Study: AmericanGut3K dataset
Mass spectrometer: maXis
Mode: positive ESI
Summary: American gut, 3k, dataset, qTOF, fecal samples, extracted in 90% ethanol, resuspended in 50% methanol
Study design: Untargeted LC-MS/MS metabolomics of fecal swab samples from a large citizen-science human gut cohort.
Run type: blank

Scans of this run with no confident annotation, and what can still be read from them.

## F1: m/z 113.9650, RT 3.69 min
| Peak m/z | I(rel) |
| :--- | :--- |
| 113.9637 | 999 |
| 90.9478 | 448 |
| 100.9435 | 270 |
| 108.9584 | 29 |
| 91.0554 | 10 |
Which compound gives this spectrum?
Likely iron adduct ion: FeC2H4NO+.

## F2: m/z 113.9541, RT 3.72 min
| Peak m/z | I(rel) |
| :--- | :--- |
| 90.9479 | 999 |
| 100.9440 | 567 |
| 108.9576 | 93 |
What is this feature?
Likely inorganic or metal-containing ion.

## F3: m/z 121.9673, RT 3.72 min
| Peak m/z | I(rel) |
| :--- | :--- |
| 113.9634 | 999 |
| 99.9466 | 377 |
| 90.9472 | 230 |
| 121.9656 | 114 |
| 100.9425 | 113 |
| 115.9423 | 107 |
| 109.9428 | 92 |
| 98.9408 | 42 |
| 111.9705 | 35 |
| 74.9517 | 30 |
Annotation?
Likely inorganic or metal-containing ion.

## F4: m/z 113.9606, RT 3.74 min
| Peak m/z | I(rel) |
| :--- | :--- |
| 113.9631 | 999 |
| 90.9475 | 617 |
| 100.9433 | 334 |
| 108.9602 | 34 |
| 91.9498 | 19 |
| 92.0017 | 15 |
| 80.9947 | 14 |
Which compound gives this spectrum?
Likely inorganic or metal-containing ion.

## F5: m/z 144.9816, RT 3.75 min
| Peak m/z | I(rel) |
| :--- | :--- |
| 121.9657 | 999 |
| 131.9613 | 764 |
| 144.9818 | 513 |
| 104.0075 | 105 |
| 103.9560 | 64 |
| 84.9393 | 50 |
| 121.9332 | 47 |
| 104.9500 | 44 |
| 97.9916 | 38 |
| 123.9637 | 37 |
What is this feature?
Likely inorganic or metal-containing ion.

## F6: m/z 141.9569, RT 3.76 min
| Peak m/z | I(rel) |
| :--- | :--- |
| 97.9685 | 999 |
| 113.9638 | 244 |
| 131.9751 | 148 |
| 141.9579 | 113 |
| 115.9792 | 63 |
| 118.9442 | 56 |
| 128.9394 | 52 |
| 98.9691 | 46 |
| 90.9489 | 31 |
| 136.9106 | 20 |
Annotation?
Likely inorganic or metal-containing ion.

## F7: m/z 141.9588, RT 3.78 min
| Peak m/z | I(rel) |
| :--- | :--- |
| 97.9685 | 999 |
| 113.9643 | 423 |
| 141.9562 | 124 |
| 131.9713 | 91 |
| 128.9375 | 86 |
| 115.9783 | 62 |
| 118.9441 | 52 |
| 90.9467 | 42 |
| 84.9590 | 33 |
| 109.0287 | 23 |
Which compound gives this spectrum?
Likely inorganic or metal-containing ion.

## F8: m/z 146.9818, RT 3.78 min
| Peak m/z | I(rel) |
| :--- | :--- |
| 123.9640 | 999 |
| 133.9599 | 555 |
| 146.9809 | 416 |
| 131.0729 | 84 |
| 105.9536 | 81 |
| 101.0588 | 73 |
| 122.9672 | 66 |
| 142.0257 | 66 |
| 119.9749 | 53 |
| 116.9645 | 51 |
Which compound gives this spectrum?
Likely inorganic or metal-containing ion.

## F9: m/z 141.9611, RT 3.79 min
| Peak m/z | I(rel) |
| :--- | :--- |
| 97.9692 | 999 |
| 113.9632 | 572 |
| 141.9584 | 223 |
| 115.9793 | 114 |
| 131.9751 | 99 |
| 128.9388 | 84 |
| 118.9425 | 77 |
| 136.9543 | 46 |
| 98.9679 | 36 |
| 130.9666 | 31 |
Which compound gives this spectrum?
Likely inorganic or metal-containing ion.

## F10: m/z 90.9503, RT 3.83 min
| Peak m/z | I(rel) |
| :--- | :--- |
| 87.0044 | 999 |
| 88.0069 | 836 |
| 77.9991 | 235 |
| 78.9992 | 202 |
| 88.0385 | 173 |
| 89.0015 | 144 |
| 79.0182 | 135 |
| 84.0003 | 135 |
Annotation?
Unassigned.

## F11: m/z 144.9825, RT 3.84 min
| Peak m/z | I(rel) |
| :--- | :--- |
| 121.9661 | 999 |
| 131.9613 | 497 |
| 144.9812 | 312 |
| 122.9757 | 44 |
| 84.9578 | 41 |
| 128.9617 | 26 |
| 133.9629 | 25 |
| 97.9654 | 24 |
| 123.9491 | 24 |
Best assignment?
Likely inorganic or metal-containing ion.

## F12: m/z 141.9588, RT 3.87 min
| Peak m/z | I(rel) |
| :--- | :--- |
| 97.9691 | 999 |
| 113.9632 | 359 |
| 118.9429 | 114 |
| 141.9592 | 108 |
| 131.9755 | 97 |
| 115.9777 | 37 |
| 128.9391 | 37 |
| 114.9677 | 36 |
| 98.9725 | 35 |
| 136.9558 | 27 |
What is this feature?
Likely inorganic or metal-containing ion.

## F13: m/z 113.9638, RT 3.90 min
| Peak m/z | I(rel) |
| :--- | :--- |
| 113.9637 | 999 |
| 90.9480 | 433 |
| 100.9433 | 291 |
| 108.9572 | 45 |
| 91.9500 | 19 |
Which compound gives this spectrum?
Likely inorganic or metal-containing ion.

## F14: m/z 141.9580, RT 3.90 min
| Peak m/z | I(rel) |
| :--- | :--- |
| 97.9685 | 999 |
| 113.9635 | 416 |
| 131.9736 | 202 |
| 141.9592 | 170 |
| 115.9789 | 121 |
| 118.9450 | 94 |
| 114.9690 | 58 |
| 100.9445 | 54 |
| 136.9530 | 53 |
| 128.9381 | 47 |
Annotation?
Likely inorganic or metal-containing ion.

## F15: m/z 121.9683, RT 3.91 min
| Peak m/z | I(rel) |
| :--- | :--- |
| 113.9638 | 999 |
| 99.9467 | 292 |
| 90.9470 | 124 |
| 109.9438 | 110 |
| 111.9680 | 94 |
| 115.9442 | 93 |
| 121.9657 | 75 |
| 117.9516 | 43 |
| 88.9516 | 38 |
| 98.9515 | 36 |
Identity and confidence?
Likely inorganic or metal-containing ion.

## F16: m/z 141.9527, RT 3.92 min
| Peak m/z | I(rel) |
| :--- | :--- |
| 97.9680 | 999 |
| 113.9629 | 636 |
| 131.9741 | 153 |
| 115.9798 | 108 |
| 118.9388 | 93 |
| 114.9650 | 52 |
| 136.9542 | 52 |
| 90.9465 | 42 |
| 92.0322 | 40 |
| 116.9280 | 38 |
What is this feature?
Likely inorganic or metal-containing ion.

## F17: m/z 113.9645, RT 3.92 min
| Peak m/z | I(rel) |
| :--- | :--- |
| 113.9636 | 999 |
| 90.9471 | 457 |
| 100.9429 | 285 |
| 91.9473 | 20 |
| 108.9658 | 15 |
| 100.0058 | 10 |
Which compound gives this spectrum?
Likely iron adduct ion: FeC2H4NO+.

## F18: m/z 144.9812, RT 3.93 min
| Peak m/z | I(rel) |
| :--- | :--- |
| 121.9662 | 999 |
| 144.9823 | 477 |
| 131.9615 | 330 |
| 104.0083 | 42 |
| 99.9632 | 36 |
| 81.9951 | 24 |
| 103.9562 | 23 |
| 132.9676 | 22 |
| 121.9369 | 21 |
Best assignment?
Likely inorganic or metal-containing ion.

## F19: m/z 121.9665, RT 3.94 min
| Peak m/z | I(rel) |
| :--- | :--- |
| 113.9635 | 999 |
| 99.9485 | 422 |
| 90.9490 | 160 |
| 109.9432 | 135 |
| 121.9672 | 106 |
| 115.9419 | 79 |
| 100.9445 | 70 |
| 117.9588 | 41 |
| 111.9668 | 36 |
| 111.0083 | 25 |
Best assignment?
Likely inorganic or metal-containing ion.

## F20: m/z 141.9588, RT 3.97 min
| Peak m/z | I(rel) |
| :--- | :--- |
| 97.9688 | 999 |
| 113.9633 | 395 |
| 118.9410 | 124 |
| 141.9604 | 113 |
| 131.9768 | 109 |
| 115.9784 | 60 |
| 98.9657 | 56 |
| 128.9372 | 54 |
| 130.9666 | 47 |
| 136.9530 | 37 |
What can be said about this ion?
Likely inorganic or metal-containing ion.

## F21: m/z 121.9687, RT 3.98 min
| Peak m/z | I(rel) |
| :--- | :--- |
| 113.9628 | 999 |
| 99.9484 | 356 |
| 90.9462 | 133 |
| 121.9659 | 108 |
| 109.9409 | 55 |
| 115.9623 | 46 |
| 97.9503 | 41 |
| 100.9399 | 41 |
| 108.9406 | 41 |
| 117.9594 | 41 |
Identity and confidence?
Likely inorganic or metal-containing ion.

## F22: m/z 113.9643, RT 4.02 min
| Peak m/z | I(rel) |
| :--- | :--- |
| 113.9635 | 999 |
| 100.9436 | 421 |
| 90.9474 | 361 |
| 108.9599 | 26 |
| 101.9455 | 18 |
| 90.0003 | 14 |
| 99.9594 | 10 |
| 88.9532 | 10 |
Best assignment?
Likely iron adduct ion: FeC2H4NO+.

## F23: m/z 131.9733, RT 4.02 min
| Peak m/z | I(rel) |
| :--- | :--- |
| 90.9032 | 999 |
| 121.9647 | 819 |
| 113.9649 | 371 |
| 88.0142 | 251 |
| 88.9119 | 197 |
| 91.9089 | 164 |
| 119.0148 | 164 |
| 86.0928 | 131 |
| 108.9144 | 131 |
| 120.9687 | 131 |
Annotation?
Likely inorganic or metal-containing ion.

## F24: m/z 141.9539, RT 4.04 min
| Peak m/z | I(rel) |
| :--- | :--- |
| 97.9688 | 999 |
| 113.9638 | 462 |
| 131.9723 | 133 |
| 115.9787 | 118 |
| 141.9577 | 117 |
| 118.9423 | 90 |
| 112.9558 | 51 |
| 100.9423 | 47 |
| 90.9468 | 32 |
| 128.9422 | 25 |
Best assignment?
Likely inorganic or metal-containing ion.

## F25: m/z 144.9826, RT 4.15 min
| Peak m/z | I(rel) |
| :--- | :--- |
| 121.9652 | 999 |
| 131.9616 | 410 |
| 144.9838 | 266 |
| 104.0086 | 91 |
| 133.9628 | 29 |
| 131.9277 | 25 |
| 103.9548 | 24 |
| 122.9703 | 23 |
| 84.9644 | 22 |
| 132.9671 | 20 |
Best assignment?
Likely inorganic or metal-containing ion.

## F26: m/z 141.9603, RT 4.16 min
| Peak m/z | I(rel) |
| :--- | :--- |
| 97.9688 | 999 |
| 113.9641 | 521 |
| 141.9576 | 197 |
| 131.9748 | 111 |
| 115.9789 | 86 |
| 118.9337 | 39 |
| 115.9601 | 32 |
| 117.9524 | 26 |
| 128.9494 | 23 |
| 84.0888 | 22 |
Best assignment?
Likely inorganic or metal-containing ion.

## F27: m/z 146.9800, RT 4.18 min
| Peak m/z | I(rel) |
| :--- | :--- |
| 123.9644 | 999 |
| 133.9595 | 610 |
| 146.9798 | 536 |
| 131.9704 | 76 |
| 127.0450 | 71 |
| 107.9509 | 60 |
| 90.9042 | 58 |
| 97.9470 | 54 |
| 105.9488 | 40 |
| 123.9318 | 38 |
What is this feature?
Likely inorganic or metal-containing ion.

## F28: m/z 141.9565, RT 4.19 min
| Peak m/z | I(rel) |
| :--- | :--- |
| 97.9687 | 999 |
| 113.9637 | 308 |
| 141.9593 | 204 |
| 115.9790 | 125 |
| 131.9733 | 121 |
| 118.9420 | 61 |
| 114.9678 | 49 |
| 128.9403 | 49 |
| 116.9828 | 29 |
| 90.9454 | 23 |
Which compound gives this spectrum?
Likely inorganic or metal-containing ion.

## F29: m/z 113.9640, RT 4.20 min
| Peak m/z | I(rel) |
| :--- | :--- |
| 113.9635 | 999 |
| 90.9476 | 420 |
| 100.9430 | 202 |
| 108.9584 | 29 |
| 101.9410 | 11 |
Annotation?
Likely inorganic or metal-containing ion.

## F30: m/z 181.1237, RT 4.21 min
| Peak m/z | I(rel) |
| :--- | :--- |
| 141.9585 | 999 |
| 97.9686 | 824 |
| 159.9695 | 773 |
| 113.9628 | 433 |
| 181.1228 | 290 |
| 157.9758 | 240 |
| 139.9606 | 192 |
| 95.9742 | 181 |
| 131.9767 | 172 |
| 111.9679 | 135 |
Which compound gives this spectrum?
Likely inorganic or metal-containing ion.

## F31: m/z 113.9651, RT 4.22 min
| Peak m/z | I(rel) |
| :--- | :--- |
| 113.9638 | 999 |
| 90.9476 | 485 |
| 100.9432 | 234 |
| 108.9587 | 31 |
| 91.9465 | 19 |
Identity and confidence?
Likely iron adduct ion: FeC2H4NO+.

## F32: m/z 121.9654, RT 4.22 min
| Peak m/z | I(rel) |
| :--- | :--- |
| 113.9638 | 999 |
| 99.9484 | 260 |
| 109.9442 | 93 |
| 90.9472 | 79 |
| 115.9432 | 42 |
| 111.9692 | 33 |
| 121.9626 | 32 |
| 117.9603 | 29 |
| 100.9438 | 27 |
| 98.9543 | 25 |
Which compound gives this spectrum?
Likely inorganic or metal-containing ion.

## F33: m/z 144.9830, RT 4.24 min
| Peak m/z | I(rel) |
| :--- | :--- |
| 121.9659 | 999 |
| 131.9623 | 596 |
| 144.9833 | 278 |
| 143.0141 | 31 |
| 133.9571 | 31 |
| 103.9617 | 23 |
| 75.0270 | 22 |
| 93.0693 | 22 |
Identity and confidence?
Likely inorganic or metal-containing ion.

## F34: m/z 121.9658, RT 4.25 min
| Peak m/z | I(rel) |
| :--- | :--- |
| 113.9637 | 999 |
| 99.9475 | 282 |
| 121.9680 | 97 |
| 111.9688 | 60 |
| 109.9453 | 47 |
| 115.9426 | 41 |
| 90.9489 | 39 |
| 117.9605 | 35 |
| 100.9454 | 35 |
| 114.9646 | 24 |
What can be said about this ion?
Likely inorganic or metal-containing ion.
